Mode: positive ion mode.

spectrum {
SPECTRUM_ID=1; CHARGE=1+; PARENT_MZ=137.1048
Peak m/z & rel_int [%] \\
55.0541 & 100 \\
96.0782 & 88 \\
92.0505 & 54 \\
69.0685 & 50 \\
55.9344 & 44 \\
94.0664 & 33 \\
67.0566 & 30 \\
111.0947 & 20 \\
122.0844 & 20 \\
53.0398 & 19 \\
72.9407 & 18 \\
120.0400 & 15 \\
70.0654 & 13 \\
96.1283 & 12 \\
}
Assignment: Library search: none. No formula scored well. Small ions: 70.0654 C4H8N+, 69.0685 C5H9+, 55.0541 C4H7+. It comes off at 1.1 min.

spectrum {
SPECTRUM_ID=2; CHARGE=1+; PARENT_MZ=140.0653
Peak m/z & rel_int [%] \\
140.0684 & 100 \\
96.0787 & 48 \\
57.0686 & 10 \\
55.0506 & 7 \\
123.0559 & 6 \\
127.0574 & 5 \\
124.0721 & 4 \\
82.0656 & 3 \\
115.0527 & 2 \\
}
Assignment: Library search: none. No formula scored well. Small ions: 57.0686 C4H9+. It comes off at 2.3 min.

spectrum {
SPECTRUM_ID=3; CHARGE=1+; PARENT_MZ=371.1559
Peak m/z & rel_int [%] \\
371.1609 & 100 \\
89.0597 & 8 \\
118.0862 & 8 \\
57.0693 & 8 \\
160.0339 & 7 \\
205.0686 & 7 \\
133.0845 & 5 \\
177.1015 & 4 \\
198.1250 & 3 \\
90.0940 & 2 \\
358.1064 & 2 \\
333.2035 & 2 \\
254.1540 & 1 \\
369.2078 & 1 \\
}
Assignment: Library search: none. No formula scored well. Small ions: 118.0862 C5H12NO2+, 89.0597 C4H9O2+, 57.0693 C4H9+. Often a marker: 89.0597 (polyethylene glycol unit); isomers are possible. It comes off at 2.4 min.

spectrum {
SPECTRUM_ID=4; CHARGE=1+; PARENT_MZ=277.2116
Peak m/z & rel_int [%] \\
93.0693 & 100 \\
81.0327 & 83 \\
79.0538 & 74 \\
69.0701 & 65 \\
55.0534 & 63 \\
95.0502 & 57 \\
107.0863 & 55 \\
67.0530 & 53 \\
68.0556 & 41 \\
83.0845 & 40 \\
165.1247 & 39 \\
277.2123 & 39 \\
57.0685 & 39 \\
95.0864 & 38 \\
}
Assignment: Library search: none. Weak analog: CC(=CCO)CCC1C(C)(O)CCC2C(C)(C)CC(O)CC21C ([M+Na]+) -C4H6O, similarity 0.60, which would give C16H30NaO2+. Tentative formulas, best first: C13H29N2O4+ 0.09. Small ions: 83.0845 C6H11+, 69.0701 C5H9+, 57.0685 C4H9+, 55.0534 C4H7+. It comes off at 2.5 min.

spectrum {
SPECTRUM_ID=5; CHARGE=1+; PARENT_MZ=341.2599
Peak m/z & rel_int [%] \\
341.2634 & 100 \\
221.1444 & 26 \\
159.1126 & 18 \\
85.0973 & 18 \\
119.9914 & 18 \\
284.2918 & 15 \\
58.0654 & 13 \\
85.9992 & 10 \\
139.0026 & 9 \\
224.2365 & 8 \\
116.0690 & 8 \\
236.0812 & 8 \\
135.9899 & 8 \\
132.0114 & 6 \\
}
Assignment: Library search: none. No formula scored well. Small ions: 116.0690 C5H10NO2+, 58.0654 C3H8N+. It comes off at 2.7 min.

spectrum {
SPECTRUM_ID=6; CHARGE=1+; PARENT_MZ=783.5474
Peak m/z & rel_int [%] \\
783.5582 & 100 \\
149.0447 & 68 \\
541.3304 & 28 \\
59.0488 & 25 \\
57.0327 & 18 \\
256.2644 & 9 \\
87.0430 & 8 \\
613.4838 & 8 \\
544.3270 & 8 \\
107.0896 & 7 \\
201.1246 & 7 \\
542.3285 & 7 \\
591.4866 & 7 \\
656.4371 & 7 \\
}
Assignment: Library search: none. No formula scored well. Small ions: 87.0430 C4H7O2+, 59.0488 C3H7O+, 57.0327 C3H5O+. It comes off at 3.7 min.

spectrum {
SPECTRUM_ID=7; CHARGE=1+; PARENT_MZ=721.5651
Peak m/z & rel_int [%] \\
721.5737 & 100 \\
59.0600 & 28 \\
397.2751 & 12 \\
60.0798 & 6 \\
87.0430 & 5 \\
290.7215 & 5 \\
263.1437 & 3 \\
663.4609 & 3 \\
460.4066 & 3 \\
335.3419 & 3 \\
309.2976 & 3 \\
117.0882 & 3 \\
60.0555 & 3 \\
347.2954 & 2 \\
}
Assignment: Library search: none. No formula scored well. Small ions: 87.0430 C4H7O2+, 60.0798 C3H10N+, 59.0600 C2H7N2+. It comes off at 3.7 min.

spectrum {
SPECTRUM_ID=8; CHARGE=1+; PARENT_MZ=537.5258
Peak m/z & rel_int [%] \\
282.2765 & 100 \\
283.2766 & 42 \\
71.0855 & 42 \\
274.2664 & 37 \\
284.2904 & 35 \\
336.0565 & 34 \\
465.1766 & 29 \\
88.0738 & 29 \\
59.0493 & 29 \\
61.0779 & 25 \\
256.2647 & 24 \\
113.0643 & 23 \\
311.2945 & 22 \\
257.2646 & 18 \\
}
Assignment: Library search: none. No formula scored well. Small ions: 88.0738 C4H10NO+, 71.0855 C5H11+, 59.0493 C3H7O+. It comes off at 4.0 min.

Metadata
Species: Antarctic bacteria
MS platform: Agilent QTOF
Dataset: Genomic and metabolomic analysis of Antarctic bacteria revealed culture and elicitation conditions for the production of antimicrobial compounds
Tags: Metabolome, Antarctic, Bacteria
Repository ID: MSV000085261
